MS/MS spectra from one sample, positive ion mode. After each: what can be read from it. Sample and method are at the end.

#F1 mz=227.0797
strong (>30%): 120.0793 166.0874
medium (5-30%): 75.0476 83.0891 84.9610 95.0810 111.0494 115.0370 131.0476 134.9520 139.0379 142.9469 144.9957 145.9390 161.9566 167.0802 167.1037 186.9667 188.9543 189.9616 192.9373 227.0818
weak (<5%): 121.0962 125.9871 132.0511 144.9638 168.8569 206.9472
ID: Tentative composition C11H12N2NaO2+. Another ion of the same compound would help confirm this. Observed at 1.2 min.

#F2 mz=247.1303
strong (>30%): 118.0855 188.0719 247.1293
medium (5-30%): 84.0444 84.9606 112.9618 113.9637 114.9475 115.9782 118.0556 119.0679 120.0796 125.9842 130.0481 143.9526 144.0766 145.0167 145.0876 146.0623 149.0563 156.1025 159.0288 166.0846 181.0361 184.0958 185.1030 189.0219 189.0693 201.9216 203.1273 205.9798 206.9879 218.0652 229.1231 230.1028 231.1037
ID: Mass differences fit NH3 to 230.1028. By mass alone: 159.0288 C6H7O5+, 156.1025 C8H14NO2+, 84.0444 C4H6NO+. Often a marker: 84.0444 (glutamate or glutamine fragment); isomers are possible. Observed at 1.2 min.

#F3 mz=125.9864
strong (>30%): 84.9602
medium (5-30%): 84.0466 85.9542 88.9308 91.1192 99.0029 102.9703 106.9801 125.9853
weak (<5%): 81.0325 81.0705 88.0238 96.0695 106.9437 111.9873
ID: Probably not a sample metabolite as such: calcium adduct ion, CaC3H4NO2+. A better scan would help confirm this. (p = 0.88). Observed at 1.3 min.

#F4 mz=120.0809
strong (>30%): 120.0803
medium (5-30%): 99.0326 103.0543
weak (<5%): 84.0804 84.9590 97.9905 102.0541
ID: The ion is C8H10N+. Observed at 1.4 min.

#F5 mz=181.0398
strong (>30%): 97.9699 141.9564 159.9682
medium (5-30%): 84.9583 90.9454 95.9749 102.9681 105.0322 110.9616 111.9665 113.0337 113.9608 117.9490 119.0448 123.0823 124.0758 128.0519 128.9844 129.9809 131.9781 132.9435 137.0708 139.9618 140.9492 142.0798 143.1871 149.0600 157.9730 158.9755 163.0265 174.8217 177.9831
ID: Likely inorganic or metal-containing ion. (p = 0.65). Observed at 1.5 min.

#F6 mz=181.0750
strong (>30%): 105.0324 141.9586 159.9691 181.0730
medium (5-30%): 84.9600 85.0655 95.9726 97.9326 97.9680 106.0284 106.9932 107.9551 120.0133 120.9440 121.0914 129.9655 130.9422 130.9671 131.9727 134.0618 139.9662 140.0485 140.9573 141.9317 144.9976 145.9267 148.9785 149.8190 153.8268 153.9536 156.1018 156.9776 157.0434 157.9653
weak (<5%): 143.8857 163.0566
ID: By mass alone: 85.0655 C5H9O+. Observed at 1.6 min.

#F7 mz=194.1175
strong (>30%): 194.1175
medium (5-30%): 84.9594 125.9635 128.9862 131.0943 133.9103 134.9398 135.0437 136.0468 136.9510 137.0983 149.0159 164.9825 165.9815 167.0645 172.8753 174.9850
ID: Tentative composition C11H16NO2+. Observed at 1.6 min.

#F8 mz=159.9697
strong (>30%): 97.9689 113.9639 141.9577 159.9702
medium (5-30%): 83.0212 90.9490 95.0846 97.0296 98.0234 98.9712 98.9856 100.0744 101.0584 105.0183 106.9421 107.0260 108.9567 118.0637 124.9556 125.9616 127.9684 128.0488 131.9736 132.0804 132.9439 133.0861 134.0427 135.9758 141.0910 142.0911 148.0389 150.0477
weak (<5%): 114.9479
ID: Tentative composition C4H2NO4S+. Observed at 1.6 min.

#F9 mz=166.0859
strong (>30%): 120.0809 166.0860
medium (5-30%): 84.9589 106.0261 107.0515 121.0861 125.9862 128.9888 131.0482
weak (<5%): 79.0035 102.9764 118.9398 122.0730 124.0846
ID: Likely Phenylalanine, NC(Cc1ccccc1)C(=O)O (C9H11NO2, [M+H]+). Likely class: Carboxylic acids and derivatives. A better scan would help confirm this. (p = 0.81). Observed at 1.7 min.
Peak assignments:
- m/z 120.0809 C8H10N+ phenylalanine immonium
- m/z 166.0860 C9H12NO2+ (precursor)
Candidates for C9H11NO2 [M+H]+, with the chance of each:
- Phenylalanine, NC(Cc1ccccc1)C(=O)O: 0.81
- none of these: 0.19

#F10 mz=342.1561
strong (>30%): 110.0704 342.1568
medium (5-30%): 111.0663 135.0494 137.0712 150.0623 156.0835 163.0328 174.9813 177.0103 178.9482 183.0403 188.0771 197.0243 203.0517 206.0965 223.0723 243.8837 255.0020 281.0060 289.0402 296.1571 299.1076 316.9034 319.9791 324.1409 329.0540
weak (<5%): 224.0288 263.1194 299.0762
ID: The ion is C17H20N5O3+. A better scan would help confirm this. Observed at 1.7 min.

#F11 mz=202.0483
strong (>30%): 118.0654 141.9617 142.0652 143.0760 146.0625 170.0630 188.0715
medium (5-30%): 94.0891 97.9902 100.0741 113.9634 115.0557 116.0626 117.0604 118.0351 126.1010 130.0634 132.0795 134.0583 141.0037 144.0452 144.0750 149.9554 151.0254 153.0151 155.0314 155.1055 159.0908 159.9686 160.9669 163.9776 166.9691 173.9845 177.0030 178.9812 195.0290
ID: By mass alone: 142.0652 C10H8N+, 118.0654 C8H8N+. Observed at 1.8 min.

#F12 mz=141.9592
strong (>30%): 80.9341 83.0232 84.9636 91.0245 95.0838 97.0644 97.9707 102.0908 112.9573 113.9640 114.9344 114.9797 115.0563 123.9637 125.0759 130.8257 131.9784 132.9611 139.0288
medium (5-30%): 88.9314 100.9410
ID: Likely inorganic or metal-containing ion. (p = 0.65). Observed at 1.8 min.

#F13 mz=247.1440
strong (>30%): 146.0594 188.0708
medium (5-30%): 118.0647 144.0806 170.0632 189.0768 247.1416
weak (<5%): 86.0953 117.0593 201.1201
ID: The ion is C14H19N2O2+. A better scan would help confirm this. (p = 0.97). Observed at 1.8 min.
Peak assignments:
- m/z 118.0647 C8H8N+
- m/z 144.0806 C10H10N+
- m/z 146.0594 C9H8NO+
- m/z 188.0708 C11H10NO2+ (C3H9N lost)
- m/z 247.1416 C14H19N2O2+ (precursor)

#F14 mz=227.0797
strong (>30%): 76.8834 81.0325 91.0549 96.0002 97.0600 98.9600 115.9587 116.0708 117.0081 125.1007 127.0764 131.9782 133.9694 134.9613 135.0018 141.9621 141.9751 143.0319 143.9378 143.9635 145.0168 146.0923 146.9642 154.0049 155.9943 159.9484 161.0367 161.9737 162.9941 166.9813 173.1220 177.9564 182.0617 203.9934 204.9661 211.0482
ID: By mass alone: 146.0923 C5H12N3O2+, 116.0708 C5H10NO2+, 91.0549 C7H7+. Often a marker: 91.0549 (benzyl or tropylium); isomers are possible. Observed at 1.8 min.

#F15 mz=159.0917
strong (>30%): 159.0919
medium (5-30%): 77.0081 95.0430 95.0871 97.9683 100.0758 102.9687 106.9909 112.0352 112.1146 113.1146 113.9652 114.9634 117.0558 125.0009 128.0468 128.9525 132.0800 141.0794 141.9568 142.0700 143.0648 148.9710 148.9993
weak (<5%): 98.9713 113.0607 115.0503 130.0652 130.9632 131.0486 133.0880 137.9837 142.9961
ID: Ion C10H11N2+, likely [M+H]+ of C10H10N2; structure open. Observed at 1.8 min.

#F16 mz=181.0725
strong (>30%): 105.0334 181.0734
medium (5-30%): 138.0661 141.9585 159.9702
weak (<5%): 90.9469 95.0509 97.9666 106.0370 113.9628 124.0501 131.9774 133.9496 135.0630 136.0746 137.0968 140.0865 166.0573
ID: The ion is C7H9N4O2+. A better scan would help confirm this. Observed at 1.9 min.

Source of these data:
Species: Homo sapiens
Mass spectrometer: maXis 4G
Preparation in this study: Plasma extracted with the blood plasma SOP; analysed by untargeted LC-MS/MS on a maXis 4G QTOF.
Material: blood plasma
Clinical group: healthy
Project: Nobel twin study blood plasma
